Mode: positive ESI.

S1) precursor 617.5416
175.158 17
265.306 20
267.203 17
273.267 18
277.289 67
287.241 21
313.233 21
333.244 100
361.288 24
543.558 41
Not annotated. tR 52.2 min.

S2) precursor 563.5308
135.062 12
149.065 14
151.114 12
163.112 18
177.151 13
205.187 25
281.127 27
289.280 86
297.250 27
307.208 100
Low-mass fragments fit 163.112 C11H15O+. tR 59.2 min.

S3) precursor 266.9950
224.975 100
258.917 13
Likely inorganic or metal-containing ion. tR 55.8 min.

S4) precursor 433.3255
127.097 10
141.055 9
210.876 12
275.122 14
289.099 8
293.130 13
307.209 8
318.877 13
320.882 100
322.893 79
Low-mass fragments fit 141.055 C7H9O3+, 127.097 C5H11N4+. tR 41.6 min.

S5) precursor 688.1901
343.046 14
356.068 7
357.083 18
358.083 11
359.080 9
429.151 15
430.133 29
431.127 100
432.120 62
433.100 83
Ranked ion formulas (unconfirmed): C32H34NO16+, score 0.30. tR 61.4 min.

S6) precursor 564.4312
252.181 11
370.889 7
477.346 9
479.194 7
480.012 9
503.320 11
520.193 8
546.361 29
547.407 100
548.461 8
Ranked ion formulas (unconfirmed): C39H54N3+, score 0.10. tR 34.0 min.

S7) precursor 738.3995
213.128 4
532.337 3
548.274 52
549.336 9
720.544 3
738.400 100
Ranked ion formulas (unconfirmed): C45H56NO8+, score 0.26. tR 29.3 min.

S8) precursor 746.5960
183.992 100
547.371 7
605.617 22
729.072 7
Ranked ion formulas (unconfirmed): C42H86NO5P2+, score 0.08. tR 75.8 min.

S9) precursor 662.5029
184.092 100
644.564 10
Ranked ion formulas (unconfirmed): C36H72NO7S+, score 0.11. tR 45.9 min.

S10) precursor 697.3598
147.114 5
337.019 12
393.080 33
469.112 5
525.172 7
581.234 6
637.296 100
Ranked ion formulas (unconfirmed): C37H54NaO11+, score 0.11. tR 27.9 min.

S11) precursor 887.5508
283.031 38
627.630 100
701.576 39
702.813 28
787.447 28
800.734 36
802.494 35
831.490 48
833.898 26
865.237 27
Mass differences fit C4H8 to 831.490. tR 34.8 min.

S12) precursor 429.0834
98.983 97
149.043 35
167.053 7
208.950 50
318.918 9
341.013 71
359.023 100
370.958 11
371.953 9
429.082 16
Likely magnesium adduct ion: MgC18H19N3O6S+. tR 29.6 min.

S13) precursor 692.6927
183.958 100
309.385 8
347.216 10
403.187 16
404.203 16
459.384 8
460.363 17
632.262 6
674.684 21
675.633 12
Ion formula probably C45H90NO3+. Some main peaks are unassigned, so the spectrum may be mixed. tR 65.9 min.

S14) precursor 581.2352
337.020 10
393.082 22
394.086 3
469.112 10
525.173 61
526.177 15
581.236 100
Mass differences fit C4H8 to 525.173. Ranked ion formulas (unconfirmed): C27H37N2O12+, score 0.10. tR 23.3 min.

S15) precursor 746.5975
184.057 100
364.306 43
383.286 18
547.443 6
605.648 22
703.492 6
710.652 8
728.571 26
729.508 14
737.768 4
Ranked ion formulas (unconfirmed): C42H86NO5P2+, score 0.10. tR 41.7 min.

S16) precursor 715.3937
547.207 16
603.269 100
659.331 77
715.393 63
Mass differences fit C4H8 to 659.331. Ranked ion formulas (unconfirmed): C54H51O+, score 0.08. tR 34.3 min.

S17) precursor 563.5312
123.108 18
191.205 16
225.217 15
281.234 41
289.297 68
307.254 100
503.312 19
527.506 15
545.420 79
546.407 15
Unknown. tR 74.5 min.

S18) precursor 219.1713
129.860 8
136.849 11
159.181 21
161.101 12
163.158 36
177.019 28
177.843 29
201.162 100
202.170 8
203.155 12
Mass differences fit H2O to 201.162. tR 43.5 min.

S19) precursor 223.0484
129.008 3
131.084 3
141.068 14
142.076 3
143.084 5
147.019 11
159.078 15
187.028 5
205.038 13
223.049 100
Mass differences fit H2O to 205.038, 2 H2O to 187.028. tR 38.0 min.

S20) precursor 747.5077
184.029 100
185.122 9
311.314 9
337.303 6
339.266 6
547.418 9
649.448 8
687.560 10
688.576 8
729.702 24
Ranked ion formulas (unconfirmed): C40H77O8P2+, score 0.18. tR 42.8 min.

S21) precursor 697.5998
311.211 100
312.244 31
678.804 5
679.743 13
Ranked ion formulas (unconfirmed): C41H82N2O4P+, score 0.11. tR 64.4 min.

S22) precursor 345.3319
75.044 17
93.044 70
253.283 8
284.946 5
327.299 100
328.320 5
Low-mass fragments fit 93.044 C5H5N2+, 75.044 C3H7O2+. tR 36.7 min.

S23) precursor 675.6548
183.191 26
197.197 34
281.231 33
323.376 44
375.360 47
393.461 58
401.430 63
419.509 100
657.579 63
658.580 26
No confident match or formula. tR 69.4 min.

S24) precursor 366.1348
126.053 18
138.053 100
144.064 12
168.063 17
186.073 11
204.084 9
Ranked ion formulas (unconfirmed): C16H25NNaO5S+, score 0.11. tR 48.3 min.

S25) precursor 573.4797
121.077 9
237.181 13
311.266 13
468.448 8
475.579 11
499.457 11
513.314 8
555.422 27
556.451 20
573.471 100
Mass differences fit NH3 to 556.451. tR 40.4 min.

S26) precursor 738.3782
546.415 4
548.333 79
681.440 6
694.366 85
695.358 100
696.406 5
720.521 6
Ranked ion formulas (unconfirmed): C48H52NO6+, score 0.32. tR 30.9 min.

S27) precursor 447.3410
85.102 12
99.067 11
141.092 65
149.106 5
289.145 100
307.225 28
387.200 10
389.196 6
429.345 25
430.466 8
Low-mass fragments fit 141.092 C8H13O2+, 85.102 C6H13+. tR 84.2 min.

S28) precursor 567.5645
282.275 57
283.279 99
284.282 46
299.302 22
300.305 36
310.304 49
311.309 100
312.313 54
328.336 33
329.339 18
Ion formula probably C36H73N2O2+. The selected precursor is its M+2 isotope peak. tR 60.6 min.

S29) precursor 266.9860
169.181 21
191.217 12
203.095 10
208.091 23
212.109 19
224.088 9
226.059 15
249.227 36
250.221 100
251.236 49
Likely inorganic or metal-containing ion. A better scan would help confirm this. tR 34.9 min.

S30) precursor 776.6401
184.025 100 C7H6NO5+
185.013 6
392.390 6 C26H50NO+
591.516 16
635.654 7
716.379 13
718.615 7
733.764 13
754.246 7
758.642 20
Ion formula probably C47H86NO7+. tR 80.1 min.

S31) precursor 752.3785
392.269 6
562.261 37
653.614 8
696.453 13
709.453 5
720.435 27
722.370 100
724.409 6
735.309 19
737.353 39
Mass differences fit CH2O to 722.370. Ranked ion formulas (unconfirmed): C45H54NO9+, score 0.08. tR 29.6 min.

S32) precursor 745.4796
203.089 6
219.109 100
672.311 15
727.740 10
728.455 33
Mass differences fit NH3 to 728.455. Ranked ion formulas (unconfirmed): C45H65N2O7+, score 0.38. tR 32.7 min.

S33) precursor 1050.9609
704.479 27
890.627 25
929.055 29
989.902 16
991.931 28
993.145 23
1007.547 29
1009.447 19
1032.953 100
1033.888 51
Tentatively the lipid HexCer 59:1;O2 (C65H127NO8, [M+H]+). tR 74.2 min.

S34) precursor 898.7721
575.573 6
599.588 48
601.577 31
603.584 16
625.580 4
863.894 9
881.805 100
Ion formula probably C57H102NO6+. The selected precursor is its M+2 isotope peak. tR 70.1 min.

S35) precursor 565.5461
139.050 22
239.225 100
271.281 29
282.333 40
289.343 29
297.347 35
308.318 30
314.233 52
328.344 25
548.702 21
Low-mass fragments fit 139.050 C6H7N2O2+. tR 70.2 min.

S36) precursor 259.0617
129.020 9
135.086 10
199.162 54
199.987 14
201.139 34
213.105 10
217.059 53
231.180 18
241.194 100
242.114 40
Mass differences fit C3H9N to 199.987. tR 83.0 min.

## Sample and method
Organism or sample type: Homo sapiens
MS platform: LTQ Orbitrap Velos
Study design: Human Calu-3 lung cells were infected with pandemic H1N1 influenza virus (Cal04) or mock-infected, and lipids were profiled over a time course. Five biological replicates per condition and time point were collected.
Sample metadata: treatment: pandemic H1N1 influenza virus (Cal04); strain: Calu-3; extract: MPLEx chloroform/methanol, organic phase (lipids); time: 24 h; material: cultured lung cells, lipid extract; method: lipidomics LC-MS/MS, positive mode, C18 column, LTQ Orbitrap Velos
Title: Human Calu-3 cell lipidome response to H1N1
